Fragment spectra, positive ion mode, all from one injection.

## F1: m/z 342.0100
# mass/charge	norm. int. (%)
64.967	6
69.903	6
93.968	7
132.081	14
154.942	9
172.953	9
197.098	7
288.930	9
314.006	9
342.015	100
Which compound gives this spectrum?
Reads as inorganic or metal-containing ion. Retention 57 s.

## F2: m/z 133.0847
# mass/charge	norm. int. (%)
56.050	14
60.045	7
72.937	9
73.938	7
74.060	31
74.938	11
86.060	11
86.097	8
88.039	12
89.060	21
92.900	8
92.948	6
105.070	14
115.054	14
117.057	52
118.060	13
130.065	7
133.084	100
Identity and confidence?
Small ions: 89.060 C4H9O2+, 88.039 C3H6NO2+, 86.060 C4H8NO+, 74.060 C3H8NO+, 60.045 C2H6NO+, 56.050 C3H6N+. Commonly read as 89.060 (polyethylene glycol unit), though other structures fit. Retention 56 s.

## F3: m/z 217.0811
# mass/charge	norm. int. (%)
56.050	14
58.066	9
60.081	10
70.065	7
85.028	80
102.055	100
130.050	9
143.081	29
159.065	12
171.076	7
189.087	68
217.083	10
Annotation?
C8H13N2O5+; most likely C8H12N2O5 as [M+H]+. No structure assigned. Retention 28 s.
Peaks:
  m/z 56.050 C3H6N+
  m/z 58.066 C3H8N+
  m/z 60.081 C3H10N+
  m/z 70.065 C4H8N+
  m/z 85.028 C4H5O2+
  m/z 102.055 C4H8NO2+
  m/z 130.050 C5H8NO3+ loss of C3H5NO2
  m/z 143.081 C6H11N2O2+ loss of C2H2O3
  m/z 159.065 C7H11O4+ loss of CH2N2O
  m/z 171.076 C7H11N2O3+ loss of CH2O2
  m/z 189.087 C7H13N2O4+ loss of CO
  m/z 217.083 C8H13N2O5+ precursor
Structure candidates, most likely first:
  0.23 2-[4-(carboxymethyl)-3-oxopiperazin-1-yl]acetic acid, O=C(O)CN1CCN(CC(=O)O)C(=O)C1 as [M+H]+
  0.13 Ethylenediaminetriacetic acid, O=C(O)CNCCN(CC(=O)O)CC(=O)O as [M+H-H2O]+
  0.64 something else

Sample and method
Species: Rattus norvegicus
Acquired on: Q Exactive
Preparation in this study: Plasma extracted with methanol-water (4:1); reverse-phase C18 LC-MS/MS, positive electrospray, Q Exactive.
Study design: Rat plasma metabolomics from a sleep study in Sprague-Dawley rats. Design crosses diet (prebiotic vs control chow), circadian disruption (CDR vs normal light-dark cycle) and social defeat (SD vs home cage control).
Run details: treatment: control diet; method: C18 reverse phase, positive mode, Q Exactive; latitude and longitude as deposited: 40.10 N, 102.50 W; time: day 60; strain: Sprague-Dawley; extract: methanol-water (4:1); material: blood plasma; light cycle: normal light-dark
Dataset: ONR Primary - Rat - plasma
Tags: GNPS, ONR, sleep, metabolomics
